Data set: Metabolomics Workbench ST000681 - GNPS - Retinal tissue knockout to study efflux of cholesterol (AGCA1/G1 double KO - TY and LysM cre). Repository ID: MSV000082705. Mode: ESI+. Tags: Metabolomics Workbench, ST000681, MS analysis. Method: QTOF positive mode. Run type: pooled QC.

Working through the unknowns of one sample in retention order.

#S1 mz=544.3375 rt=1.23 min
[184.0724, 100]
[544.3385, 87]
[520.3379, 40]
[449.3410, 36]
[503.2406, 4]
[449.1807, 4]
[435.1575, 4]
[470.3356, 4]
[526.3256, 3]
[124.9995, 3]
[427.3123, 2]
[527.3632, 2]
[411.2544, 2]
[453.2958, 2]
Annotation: C28H51NO7P+; most likely C28H50NO7P as [M+H]+. No structure assigned.
Peaks: m/z 544.3385 C28H51NO7P+ precursor; m/z 184.0724 C5H15NO4P+

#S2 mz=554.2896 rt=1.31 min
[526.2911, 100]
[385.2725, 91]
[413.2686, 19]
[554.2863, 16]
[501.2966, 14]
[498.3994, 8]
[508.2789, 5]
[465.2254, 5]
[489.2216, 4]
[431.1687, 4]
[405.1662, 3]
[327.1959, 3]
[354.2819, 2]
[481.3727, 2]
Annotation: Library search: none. No confident formula. Mass differences fit CO to 526.2911, C2H8NO4P to 413.2686.

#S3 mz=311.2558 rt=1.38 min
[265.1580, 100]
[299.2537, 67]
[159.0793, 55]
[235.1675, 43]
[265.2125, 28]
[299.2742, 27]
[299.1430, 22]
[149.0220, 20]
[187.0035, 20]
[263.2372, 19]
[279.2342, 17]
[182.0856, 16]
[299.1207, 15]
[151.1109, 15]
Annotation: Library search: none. No confident formula. Mass differences fit C2H6O to 265.2125.

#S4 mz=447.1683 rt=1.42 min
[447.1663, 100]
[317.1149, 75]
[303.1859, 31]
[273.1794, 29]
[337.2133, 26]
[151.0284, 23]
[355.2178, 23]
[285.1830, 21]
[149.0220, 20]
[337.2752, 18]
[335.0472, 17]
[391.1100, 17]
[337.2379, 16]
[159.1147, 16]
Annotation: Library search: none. No confident formula.

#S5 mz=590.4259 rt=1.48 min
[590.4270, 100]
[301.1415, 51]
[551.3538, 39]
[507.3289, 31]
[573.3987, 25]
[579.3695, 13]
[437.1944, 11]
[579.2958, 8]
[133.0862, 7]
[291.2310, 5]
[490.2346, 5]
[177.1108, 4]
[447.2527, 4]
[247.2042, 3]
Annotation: Tentative composition C31H60NO9+. A better scan would help confirm this.

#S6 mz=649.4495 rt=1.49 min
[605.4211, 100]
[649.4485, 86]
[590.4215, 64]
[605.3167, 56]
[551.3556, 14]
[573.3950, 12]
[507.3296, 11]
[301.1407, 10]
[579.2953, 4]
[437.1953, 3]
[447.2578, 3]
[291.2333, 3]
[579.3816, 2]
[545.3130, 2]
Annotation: Tentative composition C32H66NaO11+. Another ion of the same compound would help confirm this.

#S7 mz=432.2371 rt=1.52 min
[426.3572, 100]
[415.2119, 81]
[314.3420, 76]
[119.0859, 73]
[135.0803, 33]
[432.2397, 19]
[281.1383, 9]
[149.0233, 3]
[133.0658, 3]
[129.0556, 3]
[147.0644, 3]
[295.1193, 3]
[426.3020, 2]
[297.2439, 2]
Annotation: Tentative composition C24H34NO6+. May be an in-source fragment.
Peaks: m/z 432.2397 C24H34NO6+ precursor; m/z 415.2119 C24H31O6+ (loss of NH3); m/z 281.1383 C15H21O5+; m/z 135.0803 C9H11O+; m/z 119.0859 C9H11+

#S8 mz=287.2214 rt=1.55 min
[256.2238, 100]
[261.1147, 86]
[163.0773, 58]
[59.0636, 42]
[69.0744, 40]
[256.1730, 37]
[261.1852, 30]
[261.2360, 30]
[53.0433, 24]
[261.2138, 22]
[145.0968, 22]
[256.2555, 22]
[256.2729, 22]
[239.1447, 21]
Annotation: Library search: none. No confident formula.

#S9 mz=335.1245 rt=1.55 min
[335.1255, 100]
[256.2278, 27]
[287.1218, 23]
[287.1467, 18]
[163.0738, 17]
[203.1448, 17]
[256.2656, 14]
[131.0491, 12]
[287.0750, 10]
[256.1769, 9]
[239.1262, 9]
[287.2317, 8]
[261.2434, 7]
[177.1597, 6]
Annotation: Tentative composition C19H20NaO4+. Another ion of the same compound would help confirm this.

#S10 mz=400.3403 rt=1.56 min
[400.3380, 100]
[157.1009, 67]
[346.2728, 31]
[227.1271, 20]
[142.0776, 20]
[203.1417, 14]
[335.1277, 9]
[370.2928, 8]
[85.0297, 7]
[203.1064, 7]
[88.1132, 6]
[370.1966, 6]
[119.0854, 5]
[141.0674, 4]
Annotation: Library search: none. No confident formula. Fragments with one fitting formula: 157.1009 C12H13+, 119.0854 C9H11+.

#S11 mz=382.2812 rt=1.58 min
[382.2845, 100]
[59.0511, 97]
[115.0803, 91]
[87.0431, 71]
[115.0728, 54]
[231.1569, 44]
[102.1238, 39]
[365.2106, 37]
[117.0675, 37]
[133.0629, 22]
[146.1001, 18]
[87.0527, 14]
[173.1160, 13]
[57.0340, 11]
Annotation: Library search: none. No confident formula. Fragments with one fitting formula: 87.0431 C4H7O2+, 57.0340 C3H5O+.

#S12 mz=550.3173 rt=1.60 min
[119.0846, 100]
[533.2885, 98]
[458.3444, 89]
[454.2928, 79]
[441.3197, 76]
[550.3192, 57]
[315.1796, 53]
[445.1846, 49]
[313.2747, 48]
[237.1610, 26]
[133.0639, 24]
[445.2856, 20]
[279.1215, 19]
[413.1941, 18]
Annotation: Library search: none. Candidate ion formulas, none certain: C28H49NNaO6S+, score 0.16. Mass differences fit NH3 to 533.2885. Fragments with one fitting formula: 119.0846 C9H11+.

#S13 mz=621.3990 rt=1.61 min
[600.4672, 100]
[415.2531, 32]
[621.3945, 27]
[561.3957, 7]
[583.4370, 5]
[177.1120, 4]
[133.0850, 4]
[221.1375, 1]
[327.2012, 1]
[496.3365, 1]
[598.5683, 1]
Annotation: Composition C30H62KO10+; not identified further. Another ion of the same compound would help confirm this. Some main peaks are unassigned, so the spectrum may be mixed.

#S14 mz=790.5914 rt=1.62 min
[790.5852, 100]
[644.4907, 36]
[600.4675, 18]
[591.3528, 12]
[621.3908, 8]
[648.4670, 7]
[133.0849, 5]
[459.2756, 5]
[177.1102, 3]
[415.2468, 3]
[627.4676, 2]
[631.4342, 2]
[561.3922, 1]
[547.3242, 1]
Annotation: Tentative composition C39H84NO14+. The call may need more than this one scan.

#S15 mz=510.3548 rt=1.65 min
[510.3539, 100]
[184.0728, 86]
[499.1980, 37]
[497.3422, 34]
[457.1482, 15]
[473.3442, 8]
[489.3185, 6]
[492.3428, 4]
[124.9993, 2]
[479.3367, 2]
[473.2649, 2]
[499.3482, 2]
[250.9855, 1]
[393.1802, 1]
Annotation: Tentative composition C25H53NO7P+.
Peaks: m/z 510.3539 C25H53NO7P+ precursor; m/z 492.3428 C25H51NO6P+ (loss of H2O); m/z 184.0728 C5H15NO4P+

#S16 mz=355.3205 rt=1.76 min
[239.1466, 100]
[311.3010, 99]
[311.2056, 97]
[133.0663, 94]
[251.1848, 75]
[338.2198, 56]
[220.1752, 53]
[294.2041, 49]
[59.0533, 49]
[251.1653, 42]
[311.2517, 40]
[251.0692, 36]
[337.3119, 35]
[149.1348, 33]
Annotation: Tentative composition C22H43O3+. Some main peaks are unassigned, so the spectrum may be mixed.

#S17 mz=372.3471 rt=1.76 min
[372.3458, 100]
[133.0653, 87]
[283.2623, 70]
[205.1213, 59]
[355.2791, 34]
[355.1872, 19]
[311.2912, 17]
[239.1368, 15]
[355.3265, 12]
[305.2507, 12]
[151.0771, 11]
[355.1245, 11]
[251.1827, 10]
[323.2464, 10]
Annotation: Tentative composition C22H46NO3+.

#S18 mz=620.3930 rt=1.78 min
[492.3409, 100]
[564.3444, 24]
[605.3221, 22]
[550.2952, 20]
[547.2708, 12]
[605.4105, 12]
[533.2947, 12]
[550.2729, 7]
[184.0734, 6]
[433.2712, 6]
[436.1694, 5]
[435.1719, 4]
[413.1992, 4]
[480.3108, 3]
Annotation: A weak lead: PS 25:0, C31H60NO10P, [M+H-H2O]+.

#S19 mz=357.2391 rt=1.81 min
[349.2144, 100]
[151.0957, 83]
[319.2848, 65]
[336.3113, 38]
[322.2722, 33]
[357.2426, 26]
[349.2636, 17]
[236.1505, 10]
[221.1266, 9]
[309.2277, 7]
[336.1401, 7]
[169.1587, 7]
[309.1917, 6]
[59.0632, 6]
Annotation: Tentative composition C18H38KO4+. Another ion of the same compound would help confirm this. Some main peaks are unassigned, so the spectrum may be mixed.

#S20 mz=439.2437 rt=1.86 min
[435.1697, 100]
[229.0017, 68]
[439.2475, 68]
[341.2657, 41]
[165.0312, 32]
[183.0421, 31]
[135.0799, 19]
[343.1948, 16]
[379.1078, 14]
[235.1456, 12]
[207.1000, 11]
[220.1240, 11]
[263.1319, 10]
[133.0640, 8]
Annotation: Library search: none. No confident formula. Mass differences fit H3PO4 to 341.2657.

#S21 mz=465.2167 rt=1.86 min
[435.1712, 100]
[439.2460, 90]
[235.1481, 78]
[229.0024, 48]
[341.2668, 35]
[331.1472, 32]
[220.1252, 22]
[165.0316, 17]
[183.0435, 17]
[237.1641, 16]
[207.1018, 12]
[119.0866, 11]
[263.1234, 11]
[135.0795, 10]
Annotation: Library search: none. No confident formula.

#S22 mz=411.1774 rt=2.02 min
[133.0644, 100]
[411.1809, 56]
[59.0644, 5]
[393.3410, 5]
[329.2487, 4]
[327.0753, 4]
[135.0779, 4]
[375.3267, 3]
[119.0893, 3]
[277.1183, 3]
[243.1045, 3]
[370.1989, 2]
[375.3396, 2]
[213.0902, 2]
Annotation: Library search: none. Candidate ion formulas, none certain: C20H28KN4O3+, score 0.43.

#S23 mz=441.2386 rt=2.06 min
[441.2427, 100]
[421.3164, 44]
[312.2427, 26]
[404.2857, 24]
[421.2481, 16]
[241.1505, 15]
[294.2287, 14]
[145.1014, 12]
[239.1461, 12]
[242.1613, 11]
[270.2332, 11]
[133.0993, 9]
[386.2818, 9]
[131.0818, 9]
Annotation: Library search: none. No confident formula. Fragments with one fitting formula: 145.1014 C11H13+.

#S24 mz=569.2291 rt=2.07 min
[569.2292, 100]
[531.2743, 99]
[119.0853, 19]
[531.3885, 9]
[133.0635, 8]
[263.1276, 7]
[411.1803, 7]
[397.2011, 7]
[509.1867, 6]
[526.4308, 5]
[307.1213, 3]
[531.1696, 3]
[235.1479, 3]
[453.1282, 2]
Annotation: Tentative composition C33H38KO6+. Another ion of the same compound would help confirm this.

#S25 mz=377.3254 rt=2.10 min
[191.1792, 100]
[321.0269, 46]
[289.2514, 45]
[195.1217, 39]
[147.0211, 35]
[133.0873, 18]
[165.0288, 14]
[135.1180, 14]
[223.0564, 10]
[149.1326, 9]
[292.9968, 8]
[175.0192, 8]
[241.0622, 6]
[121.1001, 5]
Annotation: Tentative composition C21H45O5+.
Peaks: m/z 289.2514 C20H33O+ (loss of CH12O4); m/z 195.1217 C8H19O5+; m/z 191.1792 C14H23+; m/z 149.1326 C11H17+; m/z 121.1001 C9H13+
Possible structures for C21H44O5 [M+H]+ (probability): 2-[2-[2-(2-tridecoxyethoxy)ethoxy]ethoxy]ethanol, CCCCCCCCCCCCCOCCOCCOCCOCCO (40%); not listed (60%)

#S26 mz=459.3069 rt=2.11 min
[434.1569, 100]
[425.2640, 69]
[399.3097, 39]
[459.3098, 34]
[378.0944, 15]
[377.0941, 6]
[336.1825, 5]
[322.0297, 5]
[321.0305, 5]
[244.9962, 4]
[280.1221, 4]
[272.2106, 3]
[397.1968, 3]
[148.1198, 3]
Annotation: Tentative composition C23H48KO6+. Another ion of the same compound would help confirm this.

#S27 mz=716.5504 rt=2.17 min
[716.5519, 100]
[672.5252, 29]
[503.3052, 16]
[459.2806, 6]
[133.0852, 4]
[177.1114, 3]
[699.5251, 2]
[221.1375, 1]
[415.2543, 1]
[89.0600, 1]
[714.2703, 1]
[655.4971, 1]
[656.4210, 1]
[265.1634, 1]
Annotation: Tentative composition C36H78NO12+.
Peaks: m/z 716.5519 C36H78NO12+ precursor; m/z 699.5251 C36H75O12+ (loss of NH3); m/z 503.3052 C22H47O12+; m/z 459.2806 C20H43O11+; m/z 177.1114 C8H17O4+; m/z 133.0852 C6H13O3+

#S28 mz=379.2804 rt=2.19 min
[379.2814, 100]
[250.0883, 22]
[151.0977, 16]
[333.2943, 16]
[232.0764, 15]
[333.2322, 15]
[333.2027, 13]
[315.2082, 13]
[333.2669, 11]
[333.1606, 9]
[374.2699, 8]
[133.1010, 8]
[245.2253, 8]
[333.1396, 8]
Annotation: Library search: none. No confident formula. Fragments with one fitting formula: 133.1010 C10H13+.

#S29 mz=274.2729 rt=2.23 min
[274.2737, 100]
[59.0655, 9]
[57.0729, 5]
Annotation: Tentative composition C16H36NO2+. A better scan would help confirm this.
